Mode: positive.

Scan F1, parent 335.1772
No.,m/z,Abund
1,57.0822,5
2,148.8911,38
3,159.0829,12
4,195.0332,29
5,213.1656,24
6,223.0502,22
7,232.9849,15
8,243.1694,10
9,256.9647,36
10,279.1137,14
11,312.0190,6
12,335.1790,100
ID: Tentative composition C19H28O3P+. Possibly formed in the source. Elutes at 277 s.

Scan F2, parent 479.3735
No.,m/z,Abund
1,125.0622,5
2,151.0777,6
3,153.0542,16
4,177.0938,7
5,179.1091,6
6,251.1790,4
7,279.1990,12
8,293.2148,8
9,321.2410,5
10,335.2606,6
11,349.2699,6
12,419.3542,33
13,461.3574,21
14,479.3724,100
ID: Ion formula C29H51O5+; adduct and structure open. This scan alone may not settle the call. Elutes at 250 s.

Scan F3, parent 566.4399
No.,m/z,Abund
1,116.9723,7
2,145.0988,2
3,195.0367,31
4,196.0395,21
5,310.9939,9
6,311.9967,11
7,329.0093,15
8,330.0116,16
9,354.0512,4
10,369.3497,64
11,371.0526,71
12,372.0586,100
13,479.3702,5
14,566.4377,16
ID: Tentative composition C33H60NO6+. This scan alone may not settle the call. Much of the strong signal is not assigned to this ion. Elutes at 250 s.

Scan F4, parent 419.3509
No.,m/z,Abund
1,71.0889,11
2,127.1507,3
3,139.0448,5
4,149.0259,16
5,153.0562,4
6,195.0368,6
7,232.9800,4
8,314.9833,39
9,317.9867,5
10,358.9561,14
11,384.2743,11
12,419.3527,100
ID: Tentative composition C27H47O3+. This scan alone may not settle the call. Elutes at 265 s.

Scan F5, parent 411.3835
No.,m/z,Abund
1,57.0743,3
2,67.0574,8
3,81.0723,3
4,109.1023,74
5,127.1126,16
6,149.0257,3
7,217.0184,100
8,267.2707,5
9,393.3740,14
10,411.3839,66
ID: Tentative composition C26H51O3+. Another ion of the same compound would help confirm this. Elutes at 274 s.

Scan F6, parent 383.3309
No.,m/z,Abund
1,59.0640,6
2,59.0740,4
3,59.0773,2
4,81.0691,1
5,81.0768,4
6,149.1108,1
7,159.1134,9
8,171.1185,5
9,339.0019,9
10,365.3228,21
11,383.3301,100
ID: Tentative composition C27H43O+. Elutes at 242 s.

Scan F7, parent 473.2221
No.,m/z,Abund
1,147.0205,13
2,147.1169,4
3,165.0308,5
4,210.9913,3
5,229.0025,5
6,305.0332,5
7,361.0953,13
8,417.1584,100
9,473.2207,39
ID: Neutral losses: C4H8 to 417.1584. Candidate ion formulas, none certain: C23H39O6P2+ (91% of fragment height). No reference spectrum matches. Elutes at 275 s.

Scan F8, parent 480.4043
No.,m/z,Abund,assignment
1,125.0597,12,C7H9O2+
2,127.0378,6,
3,167.0714,16,C9H11O3+
4,319.3371,9,C23H43+
5,337.3492,20,
6,385.3428,8,
7,399.3681,8,
8,403.3587,23,C27H47O2+
9,417.3689,17,
10,427.3561,20,C29H47O2+
11,445.3695,62,C29H49O3+
12,445.4004,6,
13,463.3808,100,C29H51O4+
14,480.4025,41,precursor
ID: Tentative composition C29H54NO4+. Another ion of the same compound would help confirm this. (p = 0.88). Elutes at 294 s.

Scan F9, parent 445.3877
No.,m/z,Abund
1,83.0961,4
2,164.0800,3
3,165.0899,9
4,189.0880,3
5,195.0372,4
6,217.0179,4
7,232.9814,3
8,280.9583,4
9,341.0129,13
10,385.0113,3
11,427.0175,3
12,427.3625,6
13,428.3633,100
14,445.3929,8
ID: Candidate ion formulas, none certain: C25H50N4NaO+ (45% of fragment height). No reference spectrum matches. Elutes at 262 s.

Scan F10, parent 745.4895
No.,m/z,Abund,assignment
1,163.1133,5,
2,219.1741,100,C15H23O+
3,672.4042,2,
4,728.4658,13,C44H62N3O6+
5,745.4909,99,precursor
ID: Tentatively CC(C)(C)c1cc(Cn2c(=O)n(Cc3cc(C(C)(C)C)c(O)c(C(C)(C)C)c3)c(=O)n(Cc3cc(C(C)(C)C)c(O)c(C(C)(C)C)c3)c2=O)ccc1O (C44H61N3O6, [M+NH4]+). Likely class: Benzene and substituted derivatives. (p = 0.67). Elutes at 255 s.
Possible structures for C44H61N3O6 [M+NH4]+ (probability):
67% CC(C)(C)c1cc(Cn2c(=O)n(Cc3cc(C(C)(C)C)c(O)c(C(C)(C)C)c3)c(=O)n(Cc3cc(C(C)(C)C)c(O)c(C(C)(C)C)c3)c2=O)ccc1O
33% not listed

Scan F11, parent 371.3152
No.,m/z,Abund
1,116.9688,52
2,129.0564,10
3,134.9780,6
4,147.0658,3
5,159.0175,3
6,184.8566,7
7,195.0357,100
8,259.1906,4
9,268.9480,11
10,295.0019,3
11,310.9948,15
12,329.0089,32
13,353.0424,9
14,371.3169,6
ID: Ion formula C22H43O4+; adduct and structure open. This scan alone may not settle the call. Much of the strong signal is not assigned to this ion. Elutes at 252 s.

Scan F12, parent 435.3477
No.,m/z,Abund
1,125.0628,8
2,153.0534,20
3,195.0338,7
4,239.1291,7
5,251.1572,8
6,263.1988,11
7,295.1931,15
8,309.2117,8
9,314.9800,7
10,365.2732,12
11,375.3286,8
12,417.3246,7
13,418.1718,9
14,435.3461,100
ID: Tentative composition C27H47O4+. This scan alone may not settle the call. Elutes at 272 s.

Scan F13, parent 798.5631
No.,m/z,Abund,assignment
1,184.0727,27,C5H15NO4P+
2,643.2995,2,
3,720.2781,4,
4,780.5573,61,C44H79NO8P+
5,798.5664,100,precursor
ID: Ion C44H81NO9P+, likely [M+H]+ of C44H80NO9P; structure open. Likely class: Glycerophospholipids. (p = 0.88). Elutes at 286 s.

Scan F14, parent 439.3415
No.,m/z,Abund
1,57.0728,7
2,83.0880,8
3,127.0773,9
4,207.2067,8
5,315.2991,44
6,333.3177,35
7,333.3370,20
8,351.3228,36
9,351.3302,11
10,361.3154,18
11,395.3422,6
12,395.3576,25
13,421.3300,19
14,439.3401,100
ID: Tentative composition C26H47O5+. This scan alone may not settle the call. Elutes at 243 s.

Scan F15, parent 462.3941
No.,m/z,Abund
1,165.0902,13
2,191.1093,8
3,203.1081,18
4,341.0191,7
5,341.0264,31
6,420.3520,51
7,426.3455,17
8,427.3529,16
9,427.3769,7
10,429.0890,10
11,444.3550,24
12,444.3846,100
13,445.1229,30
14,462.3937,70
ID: Tentative composition C29H52NO3+. This scan alone may not settle the call. Elutes at 263 s.

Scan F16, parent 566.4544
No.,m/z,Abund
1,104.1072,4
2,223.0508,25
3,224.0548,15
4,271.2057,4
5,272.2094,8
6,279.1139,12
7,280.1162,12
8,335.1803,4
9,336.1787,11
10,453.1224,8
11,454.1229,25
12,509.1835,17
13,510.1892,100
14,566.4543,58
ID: Tentative composition C30H65NO6P+. Elutes at 282 s.

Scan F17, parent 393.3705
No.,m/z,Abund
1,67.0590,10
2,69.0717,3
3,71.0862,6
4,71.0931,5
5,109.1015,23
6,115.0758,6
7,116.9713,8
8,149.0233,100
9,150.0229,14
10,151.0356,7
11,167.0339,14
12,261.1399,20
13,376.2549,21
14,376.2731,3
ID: Tentative composition C26H49O2+. This scan alone may not settle the call. Much of the strong signal is not assigned to this ion. Elutes at 277 s.

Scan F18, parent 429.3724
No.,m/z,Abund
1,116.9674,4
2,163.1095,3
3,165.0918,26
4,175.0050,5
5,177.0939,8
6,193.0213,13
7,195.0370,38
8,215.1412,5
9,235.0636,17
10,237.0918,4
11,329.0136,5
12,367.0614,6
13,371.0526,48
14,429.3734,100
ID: Tentative composition C29H49O2+. This scan alone may not settle the call. Elutes at 267 s.

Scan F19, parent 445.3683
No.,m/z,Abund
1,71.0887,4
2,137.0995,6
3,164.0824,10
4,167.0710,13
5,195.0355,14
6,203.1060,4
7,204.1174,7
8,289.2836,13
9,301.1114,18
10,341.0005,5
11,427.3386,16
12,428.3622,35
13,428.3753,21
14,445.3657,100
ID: Ion formula C29H49O3+; adduct and structure open. This scan alone may not settle the call. Elutes at 272 s.

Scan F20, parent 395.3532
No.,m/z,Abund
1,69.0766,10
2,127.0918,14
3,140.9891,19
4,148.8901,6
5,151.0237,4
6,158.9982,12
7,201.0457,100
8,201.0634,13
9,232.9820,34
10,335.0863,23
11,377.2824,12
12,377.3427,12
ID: Tentative composition C25H47O3+. This scan alone may not settle the call. Much of the strong signal is not assigned to this ion. Elutes at 242 s.

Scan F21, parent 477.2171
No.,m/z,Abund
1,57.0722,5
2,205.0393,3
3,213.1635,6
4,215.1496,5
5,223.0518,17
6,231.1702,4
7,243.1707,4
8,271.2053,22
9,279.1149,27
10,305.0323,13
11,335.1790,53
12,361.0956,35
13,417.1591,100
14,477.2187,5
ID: Candidate ion formulas, none certain: C23H33N4O5S+ (85% of fragment height). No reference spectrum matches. Elutes at 277 s.

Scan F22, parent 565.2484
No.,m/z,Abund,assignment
1,205.0405,2,
2,215.1426,4,C15H19O+
3,223.0513,22,C11H12O3P+
4,241.0609,2,
5,243.1743,2,
6,271.2057,7,C19H27O+
7,279.1137,13,
8,297.1264,3,
9,335.1770,9,C19H28O3P+
10,371.0544,6,
11,397.0618,5,C17H19O7P2+
12,453.1231,19,C21H27O7P2+
13,509.1850,66,C25H35O7P2+
14,565.2477,100,precursor
ID: Tentative composition C29H43O7P2+. (p = 0.58). Elutes at 282 s.

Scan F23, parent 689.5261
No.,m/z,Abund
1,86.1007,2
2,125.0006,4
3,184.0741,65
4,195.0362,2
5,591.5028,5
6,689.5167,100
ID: Candidate ion formulas, none certain: C42H74O5P+ (90% of fragment height). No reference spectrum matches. Elutes at 255 s.

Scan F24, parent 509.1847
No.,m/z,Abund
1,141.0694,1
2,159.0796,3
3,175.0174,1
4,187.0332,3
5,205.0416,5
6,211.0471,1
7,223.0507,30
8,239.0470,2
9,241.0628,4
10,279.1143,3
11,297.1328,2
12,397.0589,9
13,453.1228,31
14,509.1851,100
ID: Likely metal adduct ion. (p = 0.66). Elutes at 282 s.

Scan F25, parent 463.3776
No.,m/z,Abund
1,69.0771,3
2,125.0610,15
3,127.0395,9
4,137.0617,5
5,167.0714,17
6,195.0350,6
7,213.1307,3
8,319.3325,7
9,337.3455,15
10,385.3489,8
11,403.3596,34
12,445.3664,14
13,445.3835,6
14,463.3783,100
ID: Tentative composition C29H51O4+. Elutes at 293 s.

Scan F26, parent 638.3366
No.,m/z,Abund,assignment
1,223.0523,7,C11H12O3P+
2,271.2060,5,C19H27O+
3,279.1150,7,C15H20O3P+
4,335.1779,8,C19H28O3P+
5,397.0607,2,
6,453.1237,12,C21H27O7P2+
7,509.1862,38,C25H35O7P2+
8,565.2488,29,C29H43O7P2+
9,621.3110,100,C33H51O7P2+
10,638.3376,14,precursor
ID: Tentative composition C33H54NO7P2+. (p = 0.59). Elutes at 280 s.
Possible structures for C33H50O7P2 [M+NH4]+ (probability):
39% CC(C)(C)c1ccc(OP2OCC3(CO2)COP(=O)(Oc2ccc(C(C)(C)C)cc2C(C)(C)C)OC3)c(C(C)(C)C)c1
61% not listed

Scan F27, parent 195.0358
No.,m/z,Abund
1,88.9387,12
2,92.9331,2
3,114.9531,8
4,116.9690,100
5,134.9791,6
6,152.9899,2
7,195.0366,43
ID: Likely inorganic or metal-containing ion. (p = 0.80). Elutes at 295 s.

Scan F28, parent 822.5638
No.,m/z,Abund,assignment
1,184.0735,29,C5H15NO4P+
2,804.5518,94,C46H79NO8P+
3,822.5638,100,precursor
ID: Tentatively the lipid PC 38:6;O (C46H80NO9P, [M+H]+). (p = 0.53). Elutes at 266 s.

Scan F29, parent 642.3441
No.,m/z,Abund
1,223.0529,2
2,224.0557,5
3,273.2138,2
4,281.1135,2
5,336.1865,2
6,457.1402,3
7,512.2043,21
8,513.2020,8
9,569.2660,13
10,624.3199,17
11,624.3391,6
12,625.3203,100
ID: Candidate ion formulas, none certain: C36H48F3N3O2P+ (69% of fragment height). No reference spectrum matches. Elutes at 285 s.

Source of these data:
Source given for the study: Homo sapiens/Rattus norvegicus
Method: QTOF positive mode
Dataset: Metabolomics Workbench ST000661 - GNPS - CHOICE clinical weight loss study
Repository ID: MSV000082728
